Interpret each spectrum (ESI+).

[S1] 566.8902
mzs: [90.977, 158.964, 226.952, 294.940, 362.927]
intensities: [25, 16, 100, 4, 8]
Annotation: Reads as inorganic or metal-containing ion. Retention 1.1 min.

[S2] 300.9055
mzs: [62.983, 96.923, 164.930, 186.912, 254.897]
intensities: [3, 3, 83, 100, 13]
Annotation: Reads as inorganic or metal-containing ion. Retention 1.1 min.

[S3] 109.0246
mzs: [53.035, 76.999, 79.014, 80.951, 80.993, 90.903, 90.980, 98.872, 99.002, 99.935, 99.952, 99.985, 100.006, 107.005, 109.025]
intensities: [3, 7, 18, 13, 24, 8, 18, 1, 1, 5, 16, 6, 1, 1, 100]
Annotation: Neutral losses: C2H4 to 80.993, CH2O to 79.014, CH4O to 76.999. No formula scored well. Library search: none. Retention 0.9 min.

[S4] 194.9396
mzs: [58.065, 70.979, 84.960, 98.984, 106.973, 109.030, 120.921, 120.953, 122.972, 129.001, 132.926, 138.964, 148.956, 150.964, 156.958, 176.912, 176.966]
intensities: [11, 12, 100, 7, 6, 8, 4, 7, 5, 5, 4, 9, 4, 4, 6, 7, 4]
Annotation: Ion formula probably C5HClN2NaOS+. Retention 0.9 min.

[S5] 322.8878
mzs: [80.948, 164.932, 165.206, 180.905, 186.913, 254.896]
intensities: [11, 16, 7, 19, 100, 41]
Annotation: Reads as inorganic or metal-containing ion. Retention 1.1 min.

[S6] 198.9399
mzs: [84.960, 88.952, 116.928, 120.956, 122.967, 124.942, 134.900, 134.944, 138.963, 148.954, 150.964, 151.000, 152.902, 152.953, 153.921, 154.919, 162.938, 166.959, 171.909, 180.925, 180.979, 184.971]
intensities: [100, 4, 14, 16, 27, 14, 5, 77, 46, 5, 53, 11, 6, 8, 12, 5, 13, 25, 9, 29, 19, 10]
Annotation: Reads as inorganic or metal-containing ion. Retention 0.9 min.

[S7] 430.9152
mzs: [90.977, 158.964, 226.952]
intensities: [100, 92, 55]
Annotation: Probably not a sample metabolite as such: salt cluster ion, C6H6O12Na7+. Retention 1.1 min.

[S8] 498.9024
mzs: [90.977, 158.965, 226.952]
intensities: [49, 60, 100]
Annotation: Probably not a sample metabolite as such: salt cluster ion, C7H3O10F6Na6+. Retention 1.1 min.

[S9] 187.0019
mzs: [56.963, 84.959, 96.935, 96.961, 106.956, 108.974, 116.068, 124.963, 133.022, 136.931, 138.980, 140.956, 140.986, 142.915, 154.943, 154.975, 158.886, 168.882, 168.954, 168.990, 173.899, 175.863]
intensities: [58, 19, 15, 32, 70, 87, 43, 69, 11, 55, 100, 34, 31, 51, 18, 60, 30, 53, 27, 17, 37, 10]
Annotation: Reads as inorganic or metal-containing ion. Retention 1.0 min.

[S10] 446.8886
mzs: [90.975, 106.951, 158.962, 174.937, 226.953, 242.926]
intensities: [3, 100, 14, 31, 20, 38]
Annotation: Reads as inorganic or metal-containing ion. Retention 1.1 min.

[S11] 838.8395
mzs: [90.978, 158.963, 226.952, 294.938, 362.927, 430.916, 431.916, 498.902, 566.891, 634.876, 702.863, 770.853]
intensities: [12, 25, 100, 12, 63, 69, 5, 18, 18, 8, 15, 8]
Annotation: Probably not a sample metabolite as such: salt cluster ion, C12H8O20F6Na11+. Retention 1.1 min.

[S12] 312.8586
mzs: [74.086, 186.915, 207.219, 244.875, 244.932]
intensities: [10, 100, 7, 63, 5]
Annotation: Reads as inorganic or metal-containing ion. Retention 1.2 min.

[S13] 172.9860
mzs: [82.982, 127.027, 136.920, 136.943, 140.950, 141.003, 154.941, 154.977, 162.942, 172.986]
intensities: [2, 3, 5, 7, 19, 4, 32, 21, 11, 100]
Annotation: Reads as inorganic or metal-containing ion. Retention 1.0 min.

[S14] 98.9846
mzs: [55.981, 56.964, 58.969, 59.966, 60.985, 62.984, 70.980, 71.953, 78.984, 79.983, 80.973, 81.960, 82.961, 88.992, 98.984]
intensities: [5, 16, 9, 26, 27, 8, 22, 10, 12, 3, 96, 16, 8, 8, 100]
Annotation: Reads as inorganic or metal-containing ion. Retention 0.7 min.

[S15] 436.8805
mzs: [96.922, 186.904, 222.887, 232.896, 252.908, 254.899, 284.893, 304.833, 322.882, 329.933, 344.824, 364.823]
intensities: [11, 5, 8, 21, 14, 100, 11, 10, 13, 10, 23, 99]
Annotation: Reads as inorganic or metal-containing ion. Retention 1.1 min.

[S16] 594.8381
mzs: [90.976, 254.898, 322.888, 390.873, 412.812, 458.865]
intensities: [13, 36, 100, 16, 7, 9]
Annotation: Reads as inorganic or metal-containing ion. Retention 1.1 min.

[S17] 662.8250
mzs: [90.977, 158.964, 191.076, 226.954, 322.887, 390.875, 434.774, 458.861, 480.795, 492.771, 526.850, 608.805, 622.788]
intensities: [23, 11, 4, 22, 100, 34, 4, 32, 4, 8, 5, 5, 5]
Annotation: Reads as inorganic or metal-containing ion. Retention 1.1 min.

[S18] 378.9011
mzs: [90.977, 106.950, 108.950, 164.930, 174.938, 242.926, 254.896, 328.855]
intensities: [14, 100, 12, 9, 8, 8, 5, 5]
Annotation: Reads as inorganic or metal-containing ion. Retention 1.1 min.

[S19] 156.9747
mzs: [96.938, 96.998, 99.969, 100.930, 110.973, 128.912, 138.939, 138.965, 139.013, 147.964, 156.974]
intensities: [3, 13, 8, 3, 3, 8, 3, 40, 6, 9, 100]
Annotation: Reads as inorganic or metal-containing ion. Retention 0.8 min.

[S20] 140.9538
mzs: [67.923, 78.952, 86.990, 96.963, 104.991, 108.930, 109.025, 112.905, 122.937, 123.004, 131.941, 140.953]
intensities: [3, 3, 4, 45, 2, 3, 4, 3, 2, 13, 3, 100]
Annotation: Reads as inorganic or metal-containing ion. Retention 1.0 min.

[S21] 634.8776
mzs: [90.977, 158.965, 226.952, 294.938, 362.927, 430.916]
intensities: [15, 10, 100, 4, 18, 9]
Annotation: Reads as inorganic or metal-containing ion. Retention 1.1 min.

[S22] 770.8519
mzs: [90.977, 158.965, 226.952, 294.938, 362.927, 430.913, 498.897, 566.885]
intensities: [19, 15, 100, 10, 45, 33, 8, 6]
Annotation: Probably not a sample metabolite as such: salt cluster ion, C11H7O18F6Na10+. Retention 1.1 min.

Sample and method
Sample origin: Mus musculus
Instrument: 6545 Q-TOF LC/MS
Treatment: untreated
Latitude and longitude as deposited: 40.00 N, 83.02 W
Material: bronchoalveolar lavage fluid
Health: healthy
Extract: chloroform-methanol-water (1:3:1)
Dataset: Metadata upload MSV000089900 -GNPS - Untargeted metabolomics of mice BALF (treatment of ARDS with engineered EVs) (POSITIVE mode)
